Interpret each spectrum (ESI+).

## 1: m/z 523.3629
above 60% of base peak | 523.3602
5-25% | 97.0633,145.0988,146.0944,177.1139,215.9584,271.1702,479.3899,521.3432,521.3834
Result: Ion formula probably C28H52NaO7+. Another ion of the same compound would help confirm this. Eluted at 7.9 min.

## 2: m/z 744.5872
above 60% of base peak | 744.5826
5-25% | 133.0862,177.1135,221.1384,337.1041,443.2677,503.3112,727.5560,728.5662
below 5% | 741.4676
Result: Ion formula probably C38H82NO12+. This scan alone may not settle the call. Eluted at 7.9 min.

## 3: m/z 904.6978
above 60% of base peak | 904.6917 [C46H98NO15+ (precursor)]
5-25% | 173.1564,231.1952 [C13H27O3+]
below 5% | 115.1119 [C7H15O+],123.1127,135.1125,289.2342 [C16H33O4+],347.2753,355.0960,745.6530 [C44H89O8+]
Result: Ion formula probably C46H98NO15+. Another ion of the same compound would help confirm this. (p = 0.65). Eluted at 7.9 min.

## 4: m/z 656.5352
above 60% of base peak | 656.5311 [C34H74NO10+ (precursor)]
5-25% | 177.1118,639.5038 [C34H71O10+],640.5056
below 5% | 133.0858,221.1400,309.1932,313.3089 [C20H41O2+],415.2530 [C18H39O10+],641.5096
Result: Likely formula C34H70O10 ([M+NH4]+, ion C34H74NO10+). Class: Organooxygen compounds. (p = 0.81). Eluted at 7.9 min.
Chance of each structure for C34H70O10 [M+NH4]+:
- CCCCCCCCCCCCCCCCOCCOCCOCCOCCOCCOCCOCCOCCOCCO 0.51
- none of these 0.49

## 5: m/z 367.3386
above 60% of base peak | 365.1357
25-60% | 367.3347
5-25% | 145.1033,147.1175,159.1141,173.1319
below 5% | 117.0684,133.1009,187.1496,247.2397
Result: Ion formula probably C27H43+. This scan alone may not settle the call. Much of the strong signal is not assigned to this ion. Eluted at 8.0 min.

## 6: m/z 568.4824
above 60% of base peak | 551.4517 [C30H63O8+],568.4780 [C30H66NO8+ (precursor)]
25-60% | 552.4550
5-25% | 133.0864,177.1127,221.1381,313.3105,327.2019 [C14H31O8+],357.3370,553.4594
Result: Tentatively CCCCCCCCCCCCCCCCOCCOCCOCCOCCOCCOCCOCCO or a related isomer (C30H62O8, [M+NH4]+). Class: Organooxygen compounds. (p = 0.51). Eluted at 8.0 min.
Chance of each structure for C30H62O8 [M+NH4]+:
- CCCCCCCCCCCCCCCCOCCOCCOCCOCCOCCOCCOCCO 0.51
- CCCCCCCCC(CCCCCC)COCCOCCOCCOCCOCCOCCOCCO 0.04
- none of these 0.45

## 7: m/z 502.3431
above 60% of base peak | 405.3571 [C23H49O5+]
25-60% | 195.1208,406.3592,459.3272
5-25% | 210.1232,460.3193,465.3535,483.3699,499.3738,500.3808
Result: Tentatively CCCCCCCCCCCCCCCOCCOCCOCCOCCOS(=O)(=O)O or a related isomer (C23H48O8S, [M+NH4]+). This scan alone may not settle the call. (p = 0.53). Eluted at 8.1 min.
Chance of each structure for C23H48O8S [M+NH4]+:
- CCCCCCCCCCCCCCCOCCOCCOCCOCCOS(=O)(=O)O 0.53
- none of these 0.47

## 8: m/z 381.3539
above 60% of base peak | 381.3509 [C28H45+ (precursor)]
5-25% | 128.0656,133.1022 [C10H13+],137.1323 [C10H17+],145.0990 [C11H13+],147.1188,173.1302 [C13H17+],261.2556 [C19H33+],283.2355,297.2560 [C22H33+]
Result: Ion formula probably C28H45+. This scan alone may not settle the call. (p = 0.78). Eluted at 8.2 min.
Chance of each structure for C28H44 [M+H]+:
- C=C(CCC(C)C1CCC2C3CC=C4C=CCCC4(C)C3CCC12C)C(C)C 0.10
- CC(C)C(C)CCC(C)C1CCC2C3C=CC4=CC=CCC4(C)C3CCC12C 0.04
- CC(C)CCCC(C)C1CCC2C3=CC=C4C=CCCC4(C)C3(C)CCC21C 0.03
- none of these 0.83

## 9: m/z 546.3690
above 60% of base peak | 449.3843 [C25H53O6+]
25-60% | 450.3857,466.4084
5-25% | 239.1474,344.3285,451.3935,467.4116,468.4221,544.3304,546.3624 [C25H56NO9S+ (precursor)]
Result: Tentatively CCCCCCCCCCCCCCCOCCOCCOCCOCCOCCOS(=O)(=O)O or a related isomer (C25H52O9S, [M+NH4]+). (p = 0.51). Eluted at 8.2 min.
Chance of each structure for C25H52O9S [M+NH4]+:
- CCCCCCCCCCCCCCCOCCOCCOCCOCCOCCOS(=O)(=O)O 0.51
- none of these 0.49

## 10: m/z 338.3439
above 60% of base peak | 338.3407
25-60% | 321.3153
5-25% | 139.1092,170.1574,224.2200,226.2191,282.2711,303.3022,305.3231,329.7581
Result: Tentatively the lipid FA 22:1 amide (C22H43NO, [M+H]+). Eluted at 8.4 min.

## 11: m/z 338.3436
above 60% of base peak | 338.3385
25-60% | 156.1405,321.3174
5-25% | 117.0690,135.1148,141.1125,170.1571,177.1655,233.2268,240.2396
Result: Ion formula probably C22H44NO+. Eluted at 8.4 min.

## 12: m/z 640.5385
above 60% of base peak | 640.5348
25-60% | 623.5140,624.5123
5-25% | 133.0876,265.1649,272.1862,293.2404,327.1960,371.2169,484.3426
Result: Ion formula probably C34H74NO9+. This scan alone may not settle the call. Eluted at 8.6 min.

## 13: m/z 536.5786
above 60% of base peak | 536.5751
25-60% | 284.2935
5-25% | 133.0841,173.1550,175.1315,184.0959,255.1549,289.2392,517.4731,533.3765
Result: Ion formula probably C36H74NO+. This spectrum alone may not be enough to confirm it. Eluted at 8.6 min.

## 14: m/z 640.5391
above 60% of base peak | 640.5360
25-60% | 623.5085 [C34H71O9+]
5-25% | 133.0839,177.1130,341.3404 [C22H45O2+],342.3423,371.2227 [C16H35O9+],624.5123,625.5148
below 5% | 231.1955 [C13H27O3+]
Result: Tentatively CCCCCCCCCCCCCCCCCCOCCOCCOCCOCCOCCOCCOCCOCCO or a related isomer (C34H70O9, [M+NH4]+). This scan alone may not settle the call. (p = 0.66). Eluted at 8.6 min.
Chance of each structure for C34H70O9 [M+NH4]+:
- CCCCCCCCCCCCCCCCCCOCCOCCOCCOCCOCCOCCOCCOCCO 0.66
- none of these 0.34

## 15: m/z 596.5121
above 60% of base peak | 579.4827 [C32H67O8+],596.5084 [C32H70NO8+ (precursor)]
5-25% | 177.1135,221.1345 [C10H21O5+],265.1633 [C12H25O6+],327.1982 [C14H31O8+],341.3421,385.3676,580.4841,581.4852
Result: Likely formula C32H66O8 ([M+NH4]+, ion C32H70NO8+). Class: Organooxygen compounds. This scan alone may not settle the call. (p = 0.91). Eluted at 8.6 min.
Chance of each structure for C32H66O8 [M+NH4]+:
- CCCCCCCCCCCCCCCCCCOCCOCCOCCOCCOCCOCCOCCO 0.42
- none of these 0.58

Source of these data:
Sample origin: Homo sapiens
Mass spectrometer: maXis
This injection: material: skin swab
Project: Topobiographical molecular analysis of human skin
